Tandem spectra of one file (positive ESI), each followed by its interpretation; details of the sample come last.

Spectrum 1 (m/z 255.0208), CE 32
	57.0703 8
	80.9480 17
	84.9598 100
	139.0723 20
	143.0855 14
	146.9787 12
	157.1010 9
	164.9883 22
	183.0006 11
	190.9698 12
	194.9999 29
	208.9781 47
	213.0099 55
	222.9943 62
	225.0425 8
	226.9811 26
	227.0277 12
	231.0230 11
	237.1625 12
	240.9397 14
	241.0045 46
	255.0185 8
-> Probably not a sample metabolite as such: calcium adduct ion, CaC6H15O6S+. Estimated probability 0.57. The spectrum may be mixed. Retention time: 14.7 min.

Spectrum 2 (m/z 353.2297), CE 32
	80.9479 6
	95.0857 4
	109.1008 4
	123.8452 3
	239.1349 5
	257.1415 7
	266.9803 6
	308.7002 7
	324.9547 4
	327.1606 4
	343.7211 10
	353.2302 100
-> Tentative composition C18H34NaO5+. Another ion of the same compound would help confirm this. The spectrum may be mixed. Retention time: 14.6 min.

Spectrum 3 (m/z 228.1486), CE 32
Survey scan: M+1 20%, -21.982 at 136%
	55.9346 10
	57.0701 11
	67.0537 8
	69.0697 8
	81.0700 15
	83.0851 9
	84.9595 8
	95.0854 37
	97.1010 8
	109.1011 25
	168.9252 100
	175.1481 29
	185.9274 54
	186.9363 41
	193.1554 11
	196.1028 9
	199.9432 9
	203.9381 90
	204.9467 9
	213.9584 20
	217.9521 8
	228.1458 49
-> Fragments with one fitting formula: 109.1011 C8H13+, 97.1010 C7H13+, 95.0854 C7H11+, 83.0851 C6H11+, 81.0700 C6H9+, 69.0697 C5H9+, 67.0537 C5H7+, 57.0701 C4H9+. No formula scored well. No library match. Retention time: 14.6 min.

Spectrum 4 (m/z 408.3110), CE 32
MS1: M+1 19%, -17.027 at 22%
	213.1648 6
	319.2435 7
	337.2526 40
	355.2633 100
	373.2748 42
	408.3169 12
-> [M+NH4]+ of C24H38O4; probably 7alpha-hydroxy-3-oxo-5beta-cholan-24-oate, CC(CCC(=O)O)C1CCC2C3C(O)CC4CC(=O)CCC4(C)C3CCC12C or a near isomer. Class: Steroids and steroid derivatives. Estimated probability 0.84. Retention time: 14.7 min.
Fragment ions: m/z 373.2748 C24H37O3+ (loss of H2O + NH3) | m/z 355.2633 C24H35O2+ (loss of 2 H2O + NH3) | m/z 337.2526 C24H33O+ (loss of H9NO3) | m/z 319.2435 C24H31+ (loss of H11NO4) | m/z 213.1648 C16H21+
Ranked candidates for C24H38O4 [M+NH4]+: 0.28 12alpha-hydroxy-3-oxo-5beta-cholan-24-oate, CC(CCC(=O)O)C1CCC2C3CCC4CC(=O)CCC4(C)C3CC(O)C12C | 0.21 7alpha-hydroxy-3-oxo-5beta-cholan-24-oate, CC(CCC(=O)O)C1CCC2C3C(O)CC4CC(=O)CCC4(C)C3CCC12C | 0.03 CC(CCC(=O)O)C1CCC2C3CC(=O)C4CC(O)CCC4(C)C3CCC12C | 0.48 something else

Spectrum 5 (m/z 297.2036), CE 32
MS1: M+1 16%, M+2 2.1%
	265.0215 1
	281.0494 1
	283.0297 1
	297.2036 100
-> Reads as siloxane background ion. This scan alone may not settle the call. Estimated probability 0.93. Retention time: 14.6 min.

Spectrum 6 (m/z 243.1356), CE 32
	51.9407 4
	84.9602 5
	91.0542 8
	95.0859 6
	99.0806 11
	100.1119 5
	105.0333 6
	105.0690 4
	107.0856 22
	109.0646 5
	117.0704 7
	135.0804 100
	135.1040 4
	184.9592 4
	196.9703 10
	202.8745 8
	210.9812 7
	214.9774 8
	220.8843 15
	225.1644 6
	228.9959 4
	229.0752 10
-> Fragments with one fitting formula: 135.0804 C9H11O+, 117.0704 C9H9+, 109.0646 C7H9O+, 107.0856 C8H11+, 100.1119 C6H14N+, 99.0806 C6H11O+, 95.0859 C7H11+, 91.0542 C7H7+. No formula scored well. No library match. The spectrum may be mixed. Retention time: 14.6 min.

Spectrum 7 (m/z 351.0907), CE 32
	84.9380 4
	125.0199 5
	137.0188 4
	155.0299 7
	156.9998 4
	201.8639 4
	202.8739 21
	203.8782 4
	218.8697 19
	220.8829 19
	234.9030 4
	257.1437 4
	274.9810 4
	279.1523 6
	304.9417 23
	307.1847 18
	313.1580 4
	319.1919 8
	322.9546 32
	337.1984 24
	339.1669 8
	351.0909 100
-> No formula scored well. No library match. The spectrum may be mixed. Retention time: 14.7 min.

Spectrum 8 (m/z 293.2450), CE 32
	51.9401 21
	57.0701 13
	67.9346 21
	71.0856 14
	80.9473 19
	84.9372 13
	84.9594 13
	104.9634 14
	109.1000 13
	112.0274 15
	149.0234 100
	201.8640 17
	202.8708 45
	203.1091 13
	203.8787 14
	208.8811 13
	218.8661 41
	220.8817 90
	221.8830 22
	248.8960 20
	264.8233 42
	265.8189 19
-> Reads as inorganic or metal-containing ion. Estimated probability 0.80. The spectrum may be mixed. Retention time: 14.6 min.

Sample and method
Acquired on: Thermo Q Exactive HF-X Orbitrap
Run type: pooled QC
Sample: material: Seminal plasma; chromatography: Reversed phase; Acquity UPLC HSS T3 C18 (100 x 2.1mm, 1.8um)
Dataset: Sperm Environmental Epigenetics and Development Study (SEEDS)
